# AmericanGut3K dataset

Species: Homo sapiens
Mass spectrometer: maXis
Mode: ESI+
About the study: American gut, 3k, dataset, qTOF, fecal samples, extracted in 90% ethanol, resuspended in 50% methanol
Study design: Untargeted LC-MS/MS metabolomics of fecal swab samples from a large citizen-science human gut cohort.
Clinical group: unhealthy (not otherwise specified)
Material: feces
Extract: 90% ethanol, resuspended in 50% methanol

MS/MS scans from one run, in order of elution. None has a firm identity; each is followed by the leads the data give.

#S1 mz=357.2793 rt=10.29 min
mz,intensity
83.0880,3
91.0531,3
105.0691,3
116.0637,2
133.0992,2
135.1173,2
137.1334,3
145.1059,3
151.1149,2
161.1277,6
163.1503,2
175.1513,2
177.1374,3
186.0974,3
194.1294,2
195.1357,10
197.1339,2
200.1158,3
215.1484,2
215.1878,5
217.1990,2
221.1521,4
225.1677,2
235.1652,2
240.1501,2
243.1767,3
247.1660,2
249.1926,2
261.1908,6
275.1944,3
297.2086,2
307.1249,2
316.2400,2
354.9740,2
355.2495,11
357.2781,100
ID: Ion formula C24H37O2+; adduct and structure open. A better scan would help confirm this.

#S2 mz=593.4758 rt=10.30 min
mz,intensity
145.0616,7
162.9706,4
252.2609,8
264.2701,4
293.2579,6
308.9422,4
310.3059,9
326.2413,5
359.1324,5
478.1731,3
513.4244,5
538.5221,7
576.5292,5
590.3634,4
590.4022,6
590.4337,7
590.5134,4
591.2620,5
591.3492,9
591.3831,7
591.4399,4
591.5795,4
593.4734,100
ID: Ion formula probably C36H65O6+. A better scan would help confirm this.

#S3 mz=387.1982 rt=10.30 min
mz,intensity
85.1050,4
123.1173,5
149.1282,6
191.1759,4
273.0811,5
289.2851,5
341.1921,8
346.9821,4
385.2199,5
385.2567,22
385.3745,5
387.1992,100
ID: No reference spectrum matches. No formula scored well. Losses from the precursor: CH2O2 to 341.1921. Fragments with one fitting formula: 149.1282 C6H17N2O2+, 123.1173 C9H15+.

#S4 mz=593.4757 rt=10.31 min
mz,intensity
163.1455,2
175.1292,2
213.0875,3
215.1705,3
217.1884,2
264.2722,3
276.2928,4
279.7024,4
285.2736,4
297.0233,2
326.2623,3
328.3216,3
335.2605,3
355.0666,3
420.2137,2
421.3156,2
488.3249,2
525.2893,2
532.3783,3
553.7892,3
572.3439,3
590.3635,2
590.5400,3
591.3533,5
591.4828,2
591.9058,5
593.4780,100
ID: Ion formula probably C36H65O6+. A better scan would help confirm this.

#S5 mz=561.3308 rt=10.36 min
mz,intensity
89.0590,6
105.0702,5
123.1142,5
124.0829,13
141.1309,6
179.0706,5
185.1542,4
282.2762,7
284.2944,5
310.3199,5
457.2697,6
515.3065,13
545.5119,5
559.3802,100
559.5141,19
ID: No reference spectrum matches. No formula scored well. Fragments with one fitting formula: 105.0702 C8H9+, 89.0590 C4H9O2+.

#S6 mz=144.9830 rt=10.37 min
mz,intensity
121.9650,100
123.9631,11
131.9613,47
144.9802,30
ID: Ion formula probably C5H2N2NaS+. A better scan would help confirm this. Some main peaks are unassigned, so the spectrum may be mixed.

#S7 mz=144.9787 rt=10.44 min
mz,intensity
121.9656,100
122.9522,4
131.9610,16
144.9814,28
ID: Reads as inorganic or metal-containing ion. A better scan would help confirm this. (p = 0.61)

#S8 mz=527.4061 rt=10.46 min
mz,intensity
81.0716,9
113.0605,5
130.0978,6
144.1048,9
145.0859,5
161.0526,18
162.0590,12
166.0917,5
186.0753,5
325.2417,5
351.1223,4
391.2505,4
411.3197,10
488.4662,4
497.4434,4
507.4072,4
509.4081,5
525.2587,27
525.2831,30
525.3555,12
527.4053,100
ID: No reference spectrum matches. No formula scored well. Fragments with one fitting formula: 145.0859 C7H13O3+, 113.0605 C6H9O2+.
